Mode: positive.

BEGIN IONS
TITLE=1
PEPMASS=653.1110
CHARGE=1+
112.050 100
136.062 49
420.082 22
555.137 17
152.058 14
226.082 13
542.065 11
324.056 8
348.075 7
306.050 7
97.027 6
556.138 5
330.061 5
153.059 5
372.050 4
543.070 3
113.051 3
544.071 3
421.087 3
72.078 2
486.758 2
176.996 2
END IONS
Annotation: [M+H]+ of C19H26N8O14P2; a weak lead is Nc1ccn(C2OC(COP(=O)(O)OC3C(COP(=O)(O)O)OC(n4cnc5c(N)ncnc54)C3O)C(O)C2O)c(=O)n1 or something close to it. Likely class: Pyrimidine nucleotides. (p = 0.52). Retention time: 356 s.
Chance of each structure for C19H26N8O14P2 [M+H]+: Nc1ccn(C2OC(COP(=O)(O)OC3C(CO)OC(n4cnc5c(N)ncnc54)C3OP(=O)(O)O)C(O)C2O)c(=O)n1, p=0.11 | Nc1ccn(C2OC(COP(=O)(O)OC3C(COP(=O)(O)O)OC(n4cnc5c(N)ncnc54)C3O)C(O)C2O)c(=O)n1, p=0.10 | Nc1ccn(C2OC(COP(=O)(O)OC3C(CO)OC(n4cnc5c(N)ncnc54)C3O)C(OP(=O)(O)O)C2O)c(=O)n1, p=0.07 | Nc1ccn(C2OC(COP(=O)(O)OC3C(O)C(COP(=O)(O)O)OC3n3cnc4c(N)ncnc43)C(O)C2O)c(=O)n1, p=0.03 | other, p=0.69
Fragment ions: 555.137 C19H24N8O10P+ (H3PO4 lost) | 136.062 C5H6N5+ | 112.050 C4H6N3O+

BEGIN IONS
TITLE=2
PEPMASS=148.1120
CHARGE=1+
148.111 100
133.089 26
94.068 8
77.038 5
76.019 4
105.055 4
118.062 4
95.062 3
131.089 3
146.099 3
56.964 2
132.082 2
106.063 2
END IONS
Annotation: Tentative composition C10H14N+. Retention time: 412 s.

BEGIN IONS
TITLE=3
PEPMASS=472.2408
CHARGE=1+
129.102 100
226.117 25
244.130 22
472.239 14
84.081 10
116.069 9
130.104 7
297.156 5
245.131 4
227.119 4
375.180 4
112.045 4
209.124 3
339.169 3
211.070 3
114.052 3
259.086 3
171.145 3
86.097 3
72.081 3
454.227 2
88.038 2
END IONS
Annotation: [M+H]+ of C20H33N5O8; a weak lead is CC(=O)NC(C)C(=O)NC(CC(=O)O)C(=O)NC(CCCCN)C(=O)N1CCCC1C(=O)O or something close to it. Likely class: Carboxylic acids and derivatives. (p = 0.52). Retention time: 382 s.
Chance of each structure for C20H33N5O8 [M+H]+: CC(=O)NC(C)C(=O)NC(CC(=O)O)C(=O)NC(CCCCN)C(=O)N1CCCC1C(=O)O, p=0.52 | other, p=0.48
Fragment ions: 472.239 C20H34N5O8+ precursor | 226.117 C10H16N3O3+ | 129.102 C6H13N2O+ | 116.069 C5H10NO2+ | 84.081 C5H10N+

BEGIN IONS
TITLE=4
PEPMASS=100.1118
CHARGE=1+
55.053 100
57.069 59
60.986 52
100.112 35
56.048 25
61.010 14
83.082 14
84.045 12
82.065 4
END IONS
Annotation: Tentative composition C6H14N+. This spectrum alone may not be enough to confirm it. Retention time: 404 s.

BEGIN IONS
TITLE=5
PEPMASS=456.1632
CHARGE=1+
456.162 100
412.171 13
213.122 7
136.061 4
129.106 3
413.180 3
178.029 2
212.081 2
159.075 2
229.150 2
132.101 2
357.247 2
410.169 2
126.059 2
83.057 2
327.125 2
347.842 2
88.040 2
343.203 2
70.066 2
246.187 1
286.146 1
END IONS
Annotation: Losses from the precursor: CO2 to 412.171. By mass alone: 88.040 C3H6NO2+. Retention time: 419 s.

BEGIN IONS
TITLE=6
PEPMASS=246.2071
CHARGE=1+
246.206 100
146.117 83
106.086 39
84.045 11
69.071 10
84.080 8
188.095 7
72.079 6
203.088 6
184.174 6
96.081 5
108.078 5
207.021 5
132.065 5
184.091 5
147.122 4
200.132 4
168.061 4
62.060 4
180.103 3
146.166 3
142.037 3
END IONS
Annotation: C13H28NO3+; most likely C13H27NO3 as [M+H]+. No structure assigned. (p = 0.80). Retention time: 352 s.
Fragment ions: 246.206 C13H28NO3+ precursor | 146.117 C7H16NO2+ | 132.065 C5H10NO3+ | 106.086 C4H12NO2+ | 96.081 C6H10N+ | 84.080 C5H10N+ | 84.045 C4H6NO+ | 69.071 C5H9+ | 62.060 C2H8NO+

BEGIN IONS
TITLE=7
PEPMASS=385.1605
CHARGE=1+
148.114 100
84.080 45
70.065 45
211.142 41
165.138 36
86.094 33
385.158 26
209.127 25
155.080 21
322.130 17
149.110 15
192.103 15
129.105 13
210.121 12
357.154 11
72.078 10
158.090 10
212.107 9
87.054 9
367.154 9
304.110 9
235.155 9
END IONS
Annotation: Losses from the precursor: C6H8O6 to 209.127. By mass alone: 165.138 C10H17N2+, 84.080 C5H10N+, 70.065 C4H8N+. Often a marker: 84.080 (lysine or pipecolate immonium), 70.065 (proline immonium); isomers are possible. Retention time: 423 s.

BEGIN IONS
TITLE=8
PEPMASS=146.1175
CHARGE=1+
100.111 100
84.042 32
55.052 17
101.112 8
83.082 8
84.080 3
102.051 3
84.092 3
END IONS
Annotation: Losses from the precursor: CH2O2 to 100.111. By mass alone: 100.111 C6H14N+. Retention time: 406 s.

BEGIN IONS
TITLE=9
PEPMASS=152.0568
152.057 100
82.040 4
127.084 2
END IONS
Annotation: Composition C5H6N5O+; not identified further. A better scan would help confirm this. (p = 0.95). Retention time: 374 s.
Fragment ions: 152.057 C5H6N5O+ precursor | 82.040 C3H4N3+ (C2H2N2O lost)

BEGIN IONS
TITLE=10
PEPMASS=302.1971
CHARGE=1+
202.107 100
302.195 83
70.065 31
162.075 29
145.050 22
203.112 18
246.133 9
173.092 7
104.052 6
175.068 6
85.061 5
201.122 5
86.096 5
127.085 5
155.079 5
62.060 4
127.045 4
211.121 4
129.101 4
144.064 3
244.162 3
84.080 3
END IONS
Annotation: Tentatively CC1(C)CC(O)CC(C)(C)N1CCOC(=O)CCC(=O)O (C15H27NO5, [M+H]+). A better scan would help confirm this. (p = 0.69). Retention time: 391 s.
Chance of each structure for C15H27NO5 [M+H]+: CC1(C)CC(O)CC(C)(C)N1CCOC(=O)CCC(=O)O, p=0.69 | other, p=0.31
Fragment ions: 302.195 C15H28NO5+ precursor | 246.133 C11H20NO5+ (C4H8 lost) | 202.107 C9H16NO4+ | 162.075 C6H12NO4+ | 86.096 C5H12N+ | 70.065 C4H8N+ | 62.060 C2H8NO+

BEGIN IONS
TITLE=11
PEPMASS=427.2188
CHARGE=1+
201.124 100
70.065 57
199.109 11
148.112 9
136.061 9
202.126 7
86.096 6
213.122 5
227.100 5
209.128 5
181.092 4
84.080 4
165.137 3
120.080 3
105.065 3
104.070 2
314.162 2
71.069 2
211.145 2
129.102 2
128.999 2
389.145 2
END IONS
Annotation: Tentative composition C19H31N4O7+. (p = 0.67). Retention time: 420 s.
Chance of each structure for C19H30N4O7 [M+H]+: O=C(O)CCCNC(=O)C1CCCN1C(=O)C(CCC(=O)O)NC(=O)C1CCCN1 (in silico), p=0.14 | other, p=0.86
Fragment ions: 213.122 C10H17N2O3+ | 209.128 C11H17N2O2+ | 201.124 C9H17N2O3+ | 199.109 C12H13N3+• | 181.092 C4H13N4O4+ | 148.112 C10H14N+ | 86.096 C5H12N+ | 70.065 C4H8N+

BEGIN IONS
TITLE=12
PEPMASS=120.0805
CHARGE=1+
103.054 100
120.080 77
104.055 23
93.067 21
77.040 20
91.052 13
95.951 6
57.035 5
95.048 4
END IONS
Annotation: Composition C8H10N+; not identified further. A better scan would help confirm this. (p = 0.98). Retention time: 364 s.
Fragment ions: 120.080 C8H10N+ precursor | 103.054 C8H7+ (NH3 lost)

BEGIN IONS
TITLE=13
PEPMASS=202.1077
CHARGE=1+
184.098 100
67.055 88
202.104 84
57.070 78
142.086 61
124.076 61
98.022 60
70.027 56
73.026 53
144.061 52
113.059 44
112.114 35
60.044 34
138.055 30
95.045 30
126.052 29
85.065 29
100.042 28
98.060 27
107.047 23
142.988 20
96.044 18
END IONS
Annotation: Losses from the precursor: C2H4O2 to 142.086. By mass alone: 142.086 C7H12NO2+, 124.076 C7H10NO+, 98.060 C5H8NO+, 67.055 C5H7+, 60.044 C2H6NO+, 57.070 C4H9+. Retention time: 395 s.

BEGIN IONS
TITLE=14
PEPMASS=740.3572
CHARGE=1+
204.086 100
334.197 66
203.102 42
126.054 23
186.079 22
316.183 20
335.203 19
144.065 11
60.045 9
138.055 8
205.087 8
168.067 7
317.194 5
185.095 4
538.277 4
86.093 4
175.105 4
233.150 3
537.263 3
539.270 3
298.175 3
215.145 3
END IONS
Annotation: By mass alone: 144.065 C6H10NO3+, 60.045 C2H6NO+. Retention time: 399 s.

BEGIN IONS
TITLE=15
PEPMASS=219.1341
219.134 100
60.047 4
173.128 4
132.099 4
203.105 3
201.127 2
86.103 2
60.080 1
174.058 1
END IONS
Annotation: Composition C9H19N2O4+; not identified further. Retention time: 363 s.

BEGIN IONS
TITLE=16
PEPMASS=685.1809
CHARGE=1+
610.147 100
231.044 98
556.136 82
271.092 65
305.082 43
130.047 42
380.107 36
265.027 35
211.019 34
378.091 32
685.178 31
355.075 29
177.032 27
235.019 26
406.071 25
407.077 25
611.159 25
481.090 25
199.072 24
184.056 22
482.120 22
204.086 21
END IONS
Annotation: Losses from the precursor: C2H5NO2 to 610.147, C5H7NO3 to 556.136. Retention time: 377 s.

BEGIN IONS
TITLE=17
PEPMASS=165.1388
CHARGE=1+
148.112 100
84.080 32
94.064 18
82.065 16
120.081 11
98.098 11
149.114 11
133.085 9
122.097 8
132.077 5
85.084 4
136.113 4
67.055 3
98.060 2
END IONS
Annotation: C10H17N2+; most likely C10H16N2 as [M+H]+. No structure assigned. (p = 0.85). Retention time: 413 s.
Chance of each structure for C10H16N2 [M+H]+: 2-(1-methylpyrrol-2-yl)piperidine, Cn1cccc1C1CCCCN1, p=0.07 | 6-(pyrrolidin-2-ylidenemethyl)-2,3,4,5-tetrahydropyridine, C(=C1CCCN1)C1=NCCCC1, p=0.04 | other, p=0.89
Fragment ions: 148.112 C10H14N+ (NH3 lost) | 122.097 C8H12N+ (C2H5N lost) | 120.081 C8H10N+ (C2H7N lost) | 84.080 C5H10N+ (C5H7N lost) | 82.065 C5H8N+ (C5H9N lost)

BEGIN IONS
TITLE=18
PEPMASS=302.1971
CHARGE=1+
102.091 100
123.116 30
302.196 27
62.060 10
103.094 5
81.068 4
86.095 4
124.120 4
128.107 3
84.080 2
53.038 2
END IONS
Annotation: Tentatively CC1(C)CC(OC(=O)CCC(=O)O)CC(C)(C)N1CCO (C15H27NO5, [M+H]+). (p = 0.65). Retention time: 422 s.
Chance of each structure for C15H27NO5 [M+H]+: CC1(C)CC(OC(=O)CCC(=O)O)CC(C)(C)N1CCO, p=0.65 | CC1(C)CC(O)CC(C)(C)N1CCOC(=O)CCC(=O)O, p=0.05 | CCON1C(C)(C)CC(OC(=O)CCC(=O)O)CC1(C)C, p=0.04 | CC(O)N1C(C)(C)CC(OC(=O)CCC(=O)O)CC1(C)C, p=0.03 | other, p=0.23
Fragment ions: 302.196 C15H28NO5+ precursor | 123.116 C9H15+ | 102.091 C5H12NO+ | 62.060 C2H8NO+

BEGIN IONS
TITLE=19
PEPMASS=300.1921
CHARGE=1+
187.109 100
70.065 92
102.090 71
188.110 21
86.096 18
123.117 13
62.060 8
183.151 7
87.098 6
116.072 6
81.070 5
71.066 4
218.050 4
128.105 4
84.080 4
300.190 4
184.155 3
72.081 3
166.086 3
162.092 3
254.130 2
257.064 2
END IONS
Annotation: C14H26N3O4+; most likely C14H25N3O4 as [M+H]+. No structure assigned. (p = 0.97). Retention time: 423 s.
Chance of each structure for C14H25N3O4 [M+H]+: Ile-Pro-Ala, CCC(C)C(N)C(=O)N1CCCC1C(=O)NC(C)C(=O)O, p=0.17 | Leu-Pro-Ala, CC(C)CC(N)C(=O)N1CCCC1C(=O)NC(C)C(=O)O, p=0.03 | other, p=0.80
Fragment ions: 300.190 C14H26N3O4+ precursor | 123.117 C9H15+ | 102.090 C5H12NO+ | 86.096 C5H12N+ | 81.070 C6H9+ | 70.065 C4H8N+ | 62.060 C2H8NO+

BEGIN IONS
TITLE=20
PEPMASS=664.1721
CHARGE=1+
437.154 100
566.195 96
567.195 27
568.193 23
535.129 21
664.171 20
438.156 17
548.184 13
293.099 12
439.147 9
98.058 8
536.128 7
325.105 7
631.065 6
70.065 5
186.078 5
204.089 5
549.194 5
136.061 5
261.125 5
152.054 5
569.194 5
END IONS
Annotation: Losses from the precursor: C5H7NO3 to 535.129. By mass alone: 70.065 C4H8N+. Retention time: 408 s.

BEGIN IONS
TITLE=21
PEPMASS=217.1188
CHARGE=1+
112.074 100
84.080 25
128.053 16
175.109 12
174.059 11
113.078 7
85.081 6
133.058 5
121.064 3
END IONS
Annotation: Tentative composition C9H17N2O4+. This spectrum alone may not be enough to confirm it. Retention time: 352 s.

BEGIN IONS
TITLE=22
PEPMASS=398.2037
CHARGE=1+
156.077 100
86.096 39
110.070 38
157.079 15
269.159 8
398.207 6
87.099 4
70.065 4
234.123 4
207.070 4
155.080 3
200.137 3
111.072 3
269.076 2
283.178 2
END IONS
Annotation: [M+H]+ of C17H27N5O6; a weak lead is CC(C)CC(NC(=O)C(N)CCC(=O)O)C(=O)NC(Cc1cnc[nH]1)C(=O)O or something close to it. (p = 0.51). Retention time: 395 s.
Fragment ions: 398.207 C17H28N5O6+ precursor | 269.159 C12H21N4O3+ | 156.077 C6H10N3O2+ | 110.070 C5H8N3+ | 86.096 C5H12N+ | 70.065 C4H8N+

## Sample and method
Source: Homo sapiens
MS platform: 6545 Q-TOF LC/MS
This injection: strain: A549; material: lung cancer cell lysate
Dataset: Metabolomics Workbench ST001610 - GNPS Control (DMSO 0.1%; v/v) and 10 uM DRB18 treated A549 lung cancer cells in vitro for 48 hours
